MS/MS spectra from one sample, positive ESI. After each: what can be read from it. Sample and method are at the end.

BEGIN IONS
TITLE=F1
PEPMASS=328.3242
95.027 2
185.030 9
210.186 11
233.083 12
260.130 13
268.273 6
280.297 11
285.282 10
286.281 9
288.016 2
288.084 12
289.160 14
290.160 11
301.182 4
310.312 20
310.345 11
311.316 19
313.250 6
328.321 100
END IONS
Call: The ion is C20H42NO2+. Retention time: 366 s.

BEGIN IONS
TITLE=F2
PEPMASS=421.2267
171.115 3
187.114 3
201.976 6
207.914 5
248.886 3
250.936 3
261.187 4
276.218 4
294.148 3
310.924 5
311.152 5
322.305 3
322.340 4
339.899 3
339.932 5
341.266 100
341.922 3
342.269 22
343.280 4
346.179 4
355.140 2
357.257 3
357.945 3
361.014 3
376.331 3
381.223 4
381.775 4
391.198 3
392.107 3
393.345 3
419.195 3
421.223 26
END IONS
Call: Likely formula C18H38O7S ([M+Na]+, ion C18H38NaO7S+). Class: Organic sulfuric acids and derivatives. A better scan would help confirm this. Confidence 0.86. Retention time: 365 s.
Structure candidates for C18H38O7S [M+Na]+, most likely first: 2-[2-(2-dodecoxyethoxy)ethoxy]ethyl hydrogen sulfate, CCCCCCCCCCCCOCCOCCOCCOS(=O)(=O)O, p=0.45; other, p=0.55
Peak assignments: m/z 261.187 C14H29O2S+; m/z 311.152 C13H27O6S+; m/z 341.266 C18H38NaO4+ (loss of SO3); m/z 421.223 precursor

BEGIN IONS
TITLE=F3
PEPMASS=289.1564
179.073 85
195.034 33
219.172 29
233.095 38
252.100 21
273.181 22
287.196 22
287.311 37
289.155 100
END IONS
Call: The ion is C12H27NaO4P+. This ion alone may not settle the call. Some main peaks are unassigned, so the spectrum may be mixed. Retention time: 354 s.

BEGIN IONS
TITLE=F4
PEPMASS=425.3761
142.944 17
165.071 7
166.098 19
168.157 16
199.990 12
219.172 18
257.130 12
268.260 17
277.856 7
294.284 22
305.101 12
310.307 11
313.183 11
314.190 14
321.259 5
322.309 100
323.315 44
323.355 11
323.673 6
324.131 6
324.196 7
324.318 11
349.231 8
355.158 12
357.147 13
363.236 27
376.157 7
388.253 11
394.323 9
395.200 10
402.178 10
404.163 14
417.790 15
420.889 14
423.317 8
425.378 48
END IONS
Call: Best ion formula, uncertain: C25H49N2O3+. Some main peaks are unassigned, so the spectrum may be mixed. Retention time: 360 s.

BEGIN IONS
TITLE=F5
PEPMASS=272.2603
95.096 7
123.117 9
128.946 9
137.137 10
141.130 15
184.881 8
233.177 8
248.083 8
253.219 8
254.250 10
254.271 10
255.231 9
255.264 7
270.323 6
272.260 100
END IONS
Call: Best ion formula, uncertain: C16H34NO2+. Retention time: 366 s.

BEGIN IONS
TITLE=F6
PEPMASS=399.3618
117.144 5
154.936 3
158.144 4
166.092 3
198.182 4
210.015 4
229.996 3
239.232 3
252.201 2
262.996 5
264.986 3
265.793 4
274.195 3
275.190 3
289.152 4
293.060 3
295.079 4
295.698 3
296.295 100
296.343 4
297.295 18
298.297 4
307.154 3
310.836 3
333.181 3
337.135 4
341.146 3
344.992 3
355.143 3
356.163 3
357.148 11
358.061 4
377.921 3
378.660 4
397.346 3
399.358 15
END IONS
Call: Likely formula C23H46N2O3 ([M+H]+, ion C23H47N2O3+). Confidence 0.90. Retention time: 349 s.
Structure candidates for C23H46N2O3 [M+H]+, most likely first: pendecamaine, CCCCCCCCCCCCCCCC(=O)NCCC[N+](C)(C)CC(=O)[O-], p=0.50; other, p=0.50
Peak assignments: m/z 296.295 C19H38NO+; m/z 399.358 precursor

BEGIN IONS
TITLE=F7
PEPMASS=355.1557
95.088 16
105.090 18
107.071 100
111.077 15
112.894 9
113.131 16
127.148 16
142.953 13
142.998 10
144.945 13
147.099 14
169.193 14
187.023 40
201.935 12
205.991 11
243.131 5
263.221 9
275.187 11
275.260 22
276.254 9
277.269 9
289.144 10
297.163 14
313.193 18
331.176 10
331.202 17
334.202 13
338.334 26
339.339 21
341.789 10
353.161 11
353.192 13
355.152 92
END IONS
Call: Precursor loses HPO3 to 275.187. Low-mass fragments fit 142.998 C5H3O5+, 127.148 C9H19+, 113.131 C8H17+, 107.071 C4H11O3+. Formula: undetermined. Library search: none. Retention time: 357 s.

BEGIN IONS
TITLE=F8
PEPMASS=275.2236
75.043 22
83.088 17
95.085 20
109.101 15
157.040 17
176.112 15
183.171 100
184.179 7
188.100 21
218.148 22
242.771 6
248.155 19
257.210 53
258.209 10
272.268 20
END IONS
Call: The ion is C15H31O4+. A better scan would help confirm this. Some main peaks are unassigned, so the spectrum may be mixed. Retention time: 354 s.

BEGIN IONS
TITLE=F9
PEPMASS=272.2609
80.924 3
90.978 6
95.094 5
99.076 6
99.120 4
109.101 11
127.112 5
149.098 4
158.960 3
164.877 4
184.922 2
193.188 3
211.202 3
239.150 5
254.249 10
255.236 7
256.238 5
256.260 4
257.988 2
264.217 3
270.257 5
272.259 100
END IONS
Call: The ion is C16H34NO2+. Retention time: 368 s.

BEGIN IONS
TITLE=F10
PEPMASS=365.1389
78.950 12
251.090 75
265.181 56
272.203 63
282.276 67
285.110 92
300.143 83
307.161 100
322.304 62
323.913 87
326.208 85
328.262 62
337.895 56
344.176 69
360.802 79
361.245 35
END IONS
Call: Best ion formula, uncertain: C20H22NaO5+. This ion alone may not settle the call. Retention time: 363 s.

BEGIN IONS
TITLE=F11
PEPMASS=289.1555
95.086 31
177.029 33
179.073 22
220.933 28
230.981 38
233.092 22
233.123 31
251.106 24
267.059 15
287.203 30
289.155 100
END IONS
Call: Best ion formula, uncertain: C12H27NaO4P+. This ion alone may not settle the call. Retention time: 350 s.

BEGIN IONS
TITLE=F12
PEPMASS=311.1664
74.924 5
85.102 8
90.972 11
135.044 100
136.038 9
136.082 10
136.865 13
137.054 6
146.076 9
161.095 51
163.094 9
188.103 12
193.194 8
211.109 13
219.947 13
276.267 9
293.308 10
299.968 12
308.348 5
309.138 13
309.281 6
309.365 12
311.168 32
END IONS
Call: [M+H]+ of C20H22O3; a weak lead is Avobenzone, COc1ccc(C(=O)CC(=O)c2ccc(C(C)(C)C)cc2)cc1 or something close to it. Confidence 0.67. Retention time: 365 s.
Structure candidates for C20H22O3 [M+H]+, most likely first: Avobenzone, COc1ccc(C(=O)CC(=O)c2ccc(C(C)(C)C)cc2)cc1, p=0.44; other, p=0.56
Peak assignments: m/z 85.102 C6H13+; m/z 135.044 C8H7O2+; m/z 161.095 C11H13O+; m/z 311.168 precursor

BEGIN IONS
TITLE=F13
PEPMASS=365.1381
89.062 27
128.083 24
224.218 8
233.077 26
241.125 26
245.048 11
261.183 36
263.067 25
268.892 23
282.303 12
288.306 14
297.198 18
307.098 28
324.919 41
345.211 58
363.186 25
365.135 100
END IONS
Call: Best ion formula, uncertain: C20H22NaO5+. This ion alone may not settle the call. Some main peaks are unassigned, so the spectrum may be mixed. Retention time: 361 s.

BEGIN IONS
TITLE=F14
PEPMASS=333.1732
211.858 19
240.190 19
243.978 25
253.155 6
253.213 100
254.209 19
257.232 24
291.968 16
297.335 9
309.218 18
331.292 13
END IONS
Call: Best ion formula, uncertain: C14H30NaO5S+. A better scan would help confirm this. Retention time: 352 s.

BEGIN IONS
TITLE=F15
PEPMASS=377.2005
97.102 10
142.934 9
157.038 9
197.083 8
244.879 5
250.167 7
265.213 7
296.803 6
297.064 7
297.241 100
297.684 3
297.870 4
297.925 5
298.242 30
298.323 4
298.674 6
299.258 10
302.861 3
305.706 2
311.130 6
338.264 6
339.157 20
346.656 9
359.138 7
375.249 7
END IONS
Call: Best ion formula, uncertain: C16H34NaO6S+. Class: Organic sulfuric acids and derivatives. Confidence 0.57. Retention time: 362 s.
Structure candidates for C16H34O6S [M+Na]+, most likely first: 2-(2-dodecoxyethoxy)ethyl hydrogen sulfate, CCCCCCCCCCCCOCCOCCOS(=O)(=O)O, p=0.38; other, p=0.62
Peak assignments: m/z 97.102 C7H13+; m/z 197.083 C7H17O4S+; m/z 265.213 C15H30NaO2+; m/z 297.241 C16H34NaO3+ (loss of SO3)

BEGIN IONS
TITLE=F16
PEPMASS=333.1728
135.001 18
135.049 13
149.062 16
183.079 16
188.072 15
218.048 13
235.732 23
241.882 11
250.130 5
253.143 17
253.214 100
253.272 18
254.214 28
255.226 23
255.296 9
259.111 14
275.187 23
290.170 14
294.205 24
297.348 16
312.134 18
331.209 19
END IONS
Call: Best ion formula, uncertain: C14H30NaO5S+. A better scan would help confirm this. Some main peaks are unassigned, so the spectrum may be mixed. Retention time: 351 s.

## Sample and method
Sample origin: Homo sapiens
MS platform: maXis
Sample: extract: ethanol-water (1:1); clinical group: healthy; method: C18 reverse phase, ESI positive, maXis; material: hand skin swab
Dataset: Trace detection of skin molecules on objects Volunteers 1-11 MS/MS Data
Keywords: proteomics
